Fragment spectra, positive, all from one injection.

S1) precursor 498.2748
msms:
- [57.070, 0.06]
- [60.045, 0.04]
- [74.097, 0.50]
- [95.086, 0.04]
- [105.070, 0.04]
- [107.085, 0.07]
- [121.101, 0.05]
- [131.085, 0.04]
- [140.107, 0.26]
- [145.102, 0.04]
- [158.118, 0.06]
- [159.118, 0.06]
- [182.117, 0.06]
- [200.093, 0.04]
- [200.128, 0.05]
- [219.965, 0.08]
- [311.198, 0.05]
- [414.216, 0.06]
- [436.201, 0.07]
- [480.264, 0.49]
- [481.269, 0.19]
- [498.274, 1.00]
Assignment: By mass alone: 158.118 C8H16NO2+, 140.107 C8H14NO+, 107.085 C8H11+, 105.070 C8H9+, 95.086 C7H11+, 74.097 C4H12N+, 57.070 C4H9+. No confident formula. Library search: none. RT = 398 s

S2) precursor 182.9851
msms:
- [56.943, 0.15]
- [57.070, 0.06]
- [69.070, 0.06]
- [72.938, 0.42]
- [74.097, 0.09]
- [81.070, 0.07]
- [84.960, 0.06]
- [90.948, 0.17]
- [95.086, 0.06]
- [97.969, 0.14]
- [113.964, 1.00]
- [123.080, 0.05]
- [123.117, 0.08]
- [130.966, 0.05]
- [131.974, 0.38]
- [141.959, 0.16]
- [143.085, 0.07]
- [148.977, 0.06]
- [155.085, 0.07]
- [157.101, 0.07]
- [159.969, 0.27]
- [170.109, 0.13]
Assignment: Likely inorganic or metal-containing ion. Confidence 0.80. RT = 393 s

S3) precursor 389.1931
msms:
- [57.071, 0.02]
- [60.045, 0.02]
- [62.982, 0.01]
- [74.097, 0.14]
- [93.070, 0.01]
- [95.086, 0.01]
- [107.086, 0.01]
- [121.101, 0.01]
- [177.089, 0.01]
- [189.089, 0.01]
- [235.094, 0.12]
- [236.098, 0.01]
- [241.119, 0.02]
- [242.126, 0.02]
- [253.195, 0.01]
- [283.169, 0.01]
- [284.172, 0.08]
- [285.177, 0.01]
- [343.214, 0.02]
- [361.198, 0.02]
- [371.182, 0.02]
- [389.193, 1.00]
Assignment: Tentative composition C20H30NaO6+. This scan alone may not settle the call. RT = 406 s

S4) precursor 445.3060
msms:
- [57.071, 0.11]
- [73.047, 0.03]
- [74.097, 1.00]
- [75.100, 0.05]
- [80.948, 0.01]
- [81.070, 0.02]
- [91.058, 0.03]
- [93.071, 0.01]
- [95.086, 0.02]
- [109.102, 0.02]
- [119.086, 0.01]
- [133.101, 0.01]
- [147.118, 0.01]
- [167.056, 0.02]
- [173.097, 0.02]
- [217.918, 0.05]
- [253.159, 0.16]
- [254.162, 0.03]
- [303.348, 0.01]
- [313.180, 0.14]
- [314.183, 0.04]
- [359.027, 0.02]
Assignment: By mass alone: 74.097 C4H12N+. Candidate ion formulas, none certain: C26H41N2O4+ (51% of fragment height). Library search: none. RT = 391 s

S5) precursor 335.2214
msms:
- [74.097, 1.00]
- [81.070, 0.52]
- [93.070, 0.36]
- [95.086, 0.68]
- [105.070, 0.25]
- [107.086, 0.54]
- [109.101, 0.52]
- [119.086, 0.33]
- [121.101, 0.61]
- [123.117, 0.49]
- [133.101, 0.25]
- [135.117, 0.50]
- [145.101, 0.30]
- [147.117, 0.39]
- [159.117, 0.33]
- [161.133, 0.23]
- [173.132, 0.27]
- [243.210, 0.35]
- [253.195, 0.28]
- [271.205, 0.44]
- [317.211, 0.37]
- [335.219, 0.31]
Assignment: C20H31O4+; most likely C20H30O4 as [M+H]+. No structure assigned. Confidence 0.86. RT = 392 s.
Fragment ions: 81.070 C6H9+; 93.070 C7H9+; 95.086 C7H11+; 105.070 C8H9+; 107.086 C8H11+; 109.101 C8H13+; 119.086 C9H11+; 161.133 C12H17+; 253.195 C19H25+; 317.211 C20H29O3+; 335.219 C20H31O4+ (precursor)

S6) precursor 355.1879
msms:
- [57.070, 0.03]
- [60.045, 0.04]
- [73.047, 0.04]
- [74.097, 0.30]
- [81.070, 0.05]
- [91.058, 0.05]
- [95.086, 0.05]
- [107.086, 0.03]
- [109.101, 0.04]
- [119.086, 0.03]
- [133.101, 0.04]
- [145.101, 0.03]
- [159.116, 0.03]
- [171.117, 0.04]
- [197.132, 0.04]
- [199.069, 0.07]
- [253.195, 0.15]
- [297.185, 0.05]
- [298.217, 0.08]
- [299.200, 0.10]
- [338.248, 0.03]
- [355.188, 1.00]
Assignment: C20H28NaO4+; most likely C20H28O4 as [M+Na]+. No structure assigned. Confidence 0.90. RT = 399 s.
Fragment ions: 57.070 C4H9+; 81.070 C6H9+; 95.086 C7H11+; 107.086 C8H11+; 109.101 C8H13+; 119.086 C9H11+; 171.117 C13H15+; 197.132 C15H17+; 253.195 C19H25+; 297.185 C20H25O2+; 355.188 C20H28NaO4+ (precursor)

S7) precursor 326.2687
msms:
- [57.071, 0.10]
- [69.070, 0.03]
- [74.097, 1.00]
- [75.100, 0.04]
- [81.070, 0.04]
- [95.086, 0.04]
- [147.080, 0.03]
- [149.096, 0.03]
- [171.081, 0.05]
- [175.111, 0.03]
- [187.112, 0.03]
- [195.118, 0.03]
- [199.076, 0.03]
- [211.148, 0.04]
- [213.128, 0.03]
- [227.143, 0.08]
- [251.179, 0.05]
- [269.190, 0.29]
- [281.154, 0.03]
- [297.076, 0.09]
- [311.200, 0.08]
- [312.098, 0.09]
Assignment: Tentative composition C19H36NO3+. Confidence 0.87. RT = 408 s.
Fragment ions: 57.071 C4H9+; 81.070 C6H9+

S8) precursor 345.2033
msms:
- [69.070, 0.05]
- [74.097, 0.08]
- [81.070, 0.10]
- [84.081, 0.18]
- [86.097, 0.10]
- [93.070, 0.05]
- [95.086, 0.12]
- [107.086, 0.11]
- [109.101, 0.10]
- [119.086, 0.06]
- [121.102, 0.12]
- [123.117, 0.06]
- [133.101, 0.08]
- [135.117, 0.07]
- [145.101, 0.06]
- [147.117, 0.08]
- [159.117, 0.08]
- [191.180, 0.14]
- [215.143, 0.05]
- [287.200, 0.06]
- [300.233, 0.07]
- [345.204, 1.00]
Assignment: By mass alone: 119.086 C9H11+, 109.101 C8H13+, 107.086 C8H11+, 95.086 C7H11+, 93.070 C7H9+, 86.097 C5H12N+, 84.081 C5H10N+, 81.070 C6H9+. Possible markers: 86.097 (leucine or isoleucine immonium), 84.081 (lysine or pipecolate immonium). No confident formula. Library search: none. RT = 407 s

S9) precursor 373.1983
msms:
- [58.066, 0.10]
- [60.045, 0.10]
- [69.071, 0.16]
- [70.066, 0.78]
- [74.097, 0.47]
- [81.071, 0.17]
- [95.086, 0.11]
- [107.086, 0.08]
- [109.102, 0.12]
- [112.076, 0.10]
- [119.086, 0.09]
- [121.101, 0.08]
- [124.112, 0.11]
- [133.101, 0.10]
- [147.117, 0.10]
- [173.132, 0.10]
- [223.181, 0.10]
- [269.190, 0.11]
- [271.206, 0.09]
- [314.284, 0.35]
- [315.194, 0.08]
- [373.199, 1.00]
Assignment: By mass alone: 124.112 C8H14N+, 119.086 C9H11+, 112.076 C6H10NO+, 109.102 C8H13+, 107.086 C8H11+, 95.086 C7H11+, 74.097 C4H12N+. No confident formula. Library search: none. RT = 397 s

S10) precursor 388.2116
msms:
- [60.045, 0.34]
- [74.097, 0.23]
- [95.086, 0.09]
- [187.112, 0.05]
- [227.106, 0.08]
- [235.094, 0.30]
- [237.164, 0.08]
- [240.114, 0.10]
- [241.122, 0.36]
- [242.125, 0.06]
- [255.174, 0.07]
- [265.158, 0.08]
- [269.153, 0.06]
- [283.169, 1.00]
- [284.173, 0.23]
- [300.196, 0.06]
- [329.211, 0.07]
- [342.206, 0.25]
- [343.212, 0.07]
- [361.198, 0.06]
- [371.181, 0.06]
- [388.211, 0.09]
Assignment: C22H30NO5+; most likely C22H29NO5 as [M+H]+. No structure assigned. Confidence 0.87. RT = 405 s.
Fragment ions: 60.045 C2H6NO+; 74.097 C4H12N+; 95.086 C7H11+; 187.112 C13H15O+; 227.106 C15H15O2+; 237.164 C18H21+; 241.122 C16H17O2+; 255.174 C18H23O+; 269.153 C18H21O2+; 283.169 C19H23O2+; 300.196 C19H26NO2+; 329.211 C21H29O3+; 342.206 C21H28NO3+; 388.211 C22H30NO5+ (precursor)

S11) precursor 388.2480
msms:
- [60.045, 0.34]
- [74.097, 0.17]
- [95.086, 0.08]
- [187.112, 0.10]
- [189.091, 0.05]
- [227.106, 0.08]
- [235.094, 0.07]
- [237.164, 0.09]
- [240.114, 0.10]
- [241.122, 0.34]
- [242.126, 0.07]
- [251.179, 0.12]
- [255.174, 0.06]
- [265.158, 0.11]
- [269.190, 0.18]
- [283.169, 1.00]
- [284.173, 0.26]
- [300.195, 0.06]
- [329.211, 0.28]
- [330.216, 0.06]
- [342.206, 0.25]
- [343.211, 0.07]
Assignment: C23H34NO4+; most likely C23H33NO4 as [M+H]+. No structure assigned. Class: Prenol lipids. Confidence 0.73. RT = 404 s.
Fragment ions: 60.045 C2H6NO+; 74.097 C4H12N+; 95.086 C7H11+; 187.112 C13H15O+; 189.091 C12H13O2+; 227.106 C15H15O2+; 237.164 C18H21+; 241.122 C16H17O2+; 251.179 C19H23+; 255.174 C18H23O+; 269.190 C19H25O+; 283.169 C19H23O2+; 329.211 C21H29O3+; 342.206 C21H28NO3+

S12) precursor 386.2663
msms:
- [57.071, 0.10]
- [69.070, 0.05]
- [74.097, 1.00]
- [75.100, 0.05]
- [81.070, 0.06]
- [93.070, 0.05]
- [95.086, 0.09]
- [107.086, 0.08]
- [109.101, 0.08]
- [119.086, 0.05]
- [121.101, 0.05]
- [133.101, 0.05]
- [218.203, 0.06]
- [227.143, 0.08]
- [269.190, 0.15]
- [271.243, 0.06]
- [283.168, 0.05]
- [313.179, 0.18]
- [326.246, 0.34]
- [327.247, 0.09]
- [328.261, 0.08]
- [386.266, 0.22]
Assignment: C22H37NNaO3+; most likely C22H37NO3 as [M+Na]+. No structure assigned. This scan alone may not settle the call. Confidence 0.86. RT = 396 s.
Fragment ions: 57.071 C4H9+; 69.070 C5H9+; 74.097 C4H12N+; 81.070 C6H9+; 93.070 C7H9+; 95.086 C7H11+; 107.086 C8H11+; 109.101 C8H13+; 119.086 C9H11+; 269.190 C19H25O+; 271.243 C20H31+; 313.179 C18H26NaO3+; 326.246 C20H33NNaO+; 328.261 C20H35NNaO+; 386.266 C22H37NNaO3+ (precursor)

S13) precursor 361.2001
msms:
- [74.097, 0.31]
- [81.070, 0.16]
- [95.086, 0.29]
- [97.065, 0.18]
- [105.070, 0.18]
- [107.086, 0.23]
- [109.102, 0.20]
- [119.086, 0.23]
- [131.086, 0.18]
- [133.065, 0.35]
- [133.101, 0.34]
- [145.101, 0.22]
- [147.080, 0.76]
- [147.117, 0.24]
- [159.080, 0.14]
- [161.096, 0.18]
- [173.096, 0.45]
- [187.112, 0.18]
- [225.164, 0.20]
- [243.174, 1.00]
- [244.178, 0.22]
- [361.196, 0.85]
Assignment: By mass alone: 147.080 C10H11O+, 119.086 C9H11+, 109.102 C8H13+, 107.086 C8H11+, 105.070 C8H9+, 97.065 C6H9O+, 95.086 C7H11+, 81.070 C6H9+, 74.097 C4H12N+. No confident formula. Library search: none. RT = 404 s

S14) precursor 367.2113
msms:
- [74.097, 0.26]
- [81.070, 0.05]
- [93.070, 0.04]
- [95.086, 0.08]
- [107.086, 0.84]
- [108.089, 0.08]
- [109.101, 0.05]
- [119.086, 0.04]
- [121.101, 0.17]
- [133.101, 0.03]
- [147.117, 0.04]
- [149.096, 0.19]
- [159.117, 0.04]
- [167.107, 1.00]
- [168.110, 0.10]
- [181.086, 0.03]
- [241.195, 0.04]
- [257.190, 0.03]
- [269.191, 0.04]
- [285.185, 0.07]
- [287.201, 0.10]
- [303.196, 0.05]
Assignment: C20H31O6+; most likely C20H30O6 as [M+H]+. No structure assigned. Confidence 0.90. RT = 405 s.
Fragment ions: 81.070 C6H9+; 93.070 C7H9+; 95.086 C7H11+; 107.086 C8H11+; 109.101 C8H13+; 149.096 C10H13O+; 167.107 C10H15O2+; 285.185 C19H25O2+; 287.201 C19H27O2+; 303.196 C19H27O3+

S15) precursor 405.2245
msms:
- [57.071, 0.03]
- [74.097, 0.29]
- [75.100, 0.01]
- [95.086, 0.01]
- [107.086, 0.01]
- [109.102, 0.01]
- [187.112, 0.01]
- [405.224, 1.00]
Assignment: Composition C21H34NaO6+; not identified further. This scan alone may not settle the call. RT = 404 s

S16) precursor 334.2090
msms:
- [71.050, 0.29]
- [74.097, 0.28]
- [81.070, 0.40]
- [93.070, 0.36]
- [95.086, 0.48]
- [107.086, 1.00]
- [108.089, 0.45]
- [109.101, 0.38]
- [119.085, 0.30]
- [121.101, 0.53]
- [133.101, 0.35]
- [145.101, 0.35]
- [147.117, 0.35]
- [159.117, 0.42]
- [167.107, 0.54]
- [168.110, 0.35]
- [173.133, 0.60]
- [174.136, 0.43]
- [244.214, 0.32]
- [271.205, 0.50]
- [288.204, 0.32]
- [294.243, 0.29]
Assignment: C20H29O4+; most likely C20H28O4 as [M+H]+. No structure assigned. The selected precursor is its M+1 isotope peak. Confidence 0.79. RT = 398 s

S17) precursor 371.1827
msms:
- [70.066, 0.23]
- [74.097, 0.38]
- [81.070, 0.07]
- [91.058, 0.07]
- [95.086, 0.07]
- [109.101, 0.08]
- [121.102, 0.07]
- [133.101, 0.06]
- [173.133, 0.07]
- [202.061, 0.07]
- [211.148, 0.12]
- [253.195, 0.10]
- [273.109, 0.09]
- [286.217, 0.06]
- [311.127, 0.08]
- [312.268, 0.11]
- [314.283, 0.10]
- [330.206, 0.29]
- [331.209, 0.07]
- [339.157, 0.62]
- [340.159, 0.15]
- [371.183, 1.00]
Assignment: Neutral losses: CH4O to 339.157. By mass alone: 109.101 C8H13+, 95.086 C7H11+, 81.070 C6H9+, 74.097 C4H12N+, 70.066 C4H8N+. Possible markers: 70.066 (proline immonium). No confident formula. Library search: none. RT = 403 s

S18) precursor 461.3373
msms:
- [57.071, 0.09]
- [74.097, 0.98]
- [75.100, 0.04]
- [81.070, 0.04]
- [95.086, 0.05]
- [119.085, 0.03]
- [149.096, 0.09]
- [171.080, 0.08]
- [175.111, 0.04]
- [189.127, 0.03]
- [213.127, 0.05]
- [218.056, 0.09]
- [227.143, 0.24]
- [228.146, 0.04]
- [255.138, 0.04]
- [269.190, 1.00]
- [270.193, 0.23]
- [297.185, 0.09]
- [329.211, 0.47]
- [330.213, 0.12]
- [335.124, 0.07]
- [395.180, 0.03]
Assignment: Tentative composition C27H45N2O4+. Confidence 0.76. RT = 410 s.
Fragment ions: 57.071 C4H9+; 74.097 C4H12N+; 95.086 C7H11+; 149.096 C10H13O+; 213.127 C15H17O+; 227.143 C16H19O+; 269.190 C19H25O+

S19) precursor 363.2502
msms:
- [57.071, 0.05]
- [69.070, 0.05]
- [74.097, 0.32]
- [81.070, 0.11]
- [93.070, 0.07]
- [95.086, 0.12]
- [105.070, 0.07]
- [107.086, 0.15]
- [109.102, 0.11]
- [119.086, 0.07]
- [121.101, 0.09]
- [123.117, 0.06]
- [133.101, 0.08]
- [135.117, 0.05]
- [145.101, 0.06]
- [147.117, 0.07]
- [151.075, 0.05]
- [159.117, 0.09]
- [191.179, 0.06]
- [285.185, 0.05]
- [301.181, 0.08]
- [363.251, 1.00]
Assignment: C20H36NaO4+; most likely C20H36O4 as [M+Na]+. No structure assigned. Confidence 0.91. RT = 400 s.
Fragment ions: 57.071 C4H9+; 69.070 C5H9+; 81.070 C6H9+; 93.070 C7H9+; 95.086 C7H11+; 105.070 C8H9+; 107.086 C8H11+; 109.102 C8H13+; 119.086 C9H11+; 151.075 C9H11O2+; 191.179 C14H23+; 363.251 C20H36NaO4+ (precursor)

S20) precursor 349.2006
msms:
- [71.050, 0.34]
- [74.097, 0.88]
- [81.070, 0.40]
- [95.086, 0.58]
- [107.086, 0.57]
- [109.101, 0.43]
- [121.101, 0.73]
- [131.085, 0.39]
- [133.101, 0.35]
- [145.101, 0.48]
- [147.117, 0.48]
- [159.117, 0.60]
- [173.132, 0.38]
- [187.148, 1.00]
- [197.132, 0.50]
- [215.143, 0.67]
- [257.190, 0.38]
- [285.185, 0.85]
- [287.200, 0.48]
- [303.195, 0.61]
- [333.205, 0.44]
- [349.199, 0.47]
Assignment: C20H29O5+; most likely C20H28O5 as [M+H]+. No structure assigned. Confidence 0.83. RT = 395 s.
Fragment ions: 71.050 C4H7O+; 81.070 C6H9+; 95.086 C7H11+; 107.086 C8H11+; 109.101 C8H13+; 187.148 C14H19+; 197.132 C15H17+; 215.143 C15H19O+; 257.190 C18H25O+; 285.185 C19H25O2+; 303.195 C19H27O3+; 349.199 C20H29O5+ (precursor)

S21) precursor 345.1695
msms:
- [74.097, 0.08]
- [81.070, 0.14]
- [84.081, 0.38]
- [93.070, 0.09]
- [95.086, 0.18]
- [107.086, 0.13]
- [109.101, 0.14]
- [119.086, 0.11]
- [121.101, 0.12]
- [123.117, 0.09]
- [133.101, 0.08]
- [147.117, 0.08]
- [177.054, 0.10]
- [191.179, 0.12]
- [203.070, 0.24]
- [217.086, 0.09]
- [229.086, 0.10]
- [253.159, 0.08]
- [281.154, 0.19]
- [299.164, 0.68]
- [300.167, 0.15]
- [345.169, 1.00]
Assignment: Neutral losses: CH2O2 to 299.164, CH2O2 + H2O to 281.154. By mass alone: 119.086 C9H11+, 109.101 C8H13+, 107.086 C8H11+, 95.086 C7H11+, 93.070 C7H9+, 84.081 C5H10N+, 81.070 C6H9+. Possible markers: 84.081 (lysine or pipecolate immonium). No confident formula. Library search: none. RT = 395 s

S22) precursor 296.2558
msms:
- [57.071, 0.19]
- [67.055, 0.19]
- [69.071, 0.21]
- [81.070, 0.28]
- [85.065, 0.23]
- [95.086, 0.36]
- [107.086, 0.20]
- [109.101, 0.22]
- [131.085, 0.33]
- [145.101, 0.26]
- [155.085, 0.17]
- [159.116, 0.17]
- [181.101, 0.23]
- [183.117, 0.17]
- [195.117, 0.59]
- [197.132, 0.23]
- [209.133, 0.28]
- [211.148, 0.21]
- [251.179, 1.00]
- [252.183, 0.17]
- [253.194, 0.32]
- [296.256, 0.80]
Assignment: Composition C16H35NNaO2+; not identified further. This ion alone may not settle the call. RT = 411 s

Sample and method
Source given for the study: environmental samples
Acquired on: Q Exactive HF
Preparation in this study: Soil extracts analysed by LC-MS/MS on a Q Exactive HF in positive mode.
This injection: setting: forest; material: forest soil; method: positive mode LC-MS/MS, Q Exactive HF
Title: Tuebingen Forest Soil Meta-Metabolome
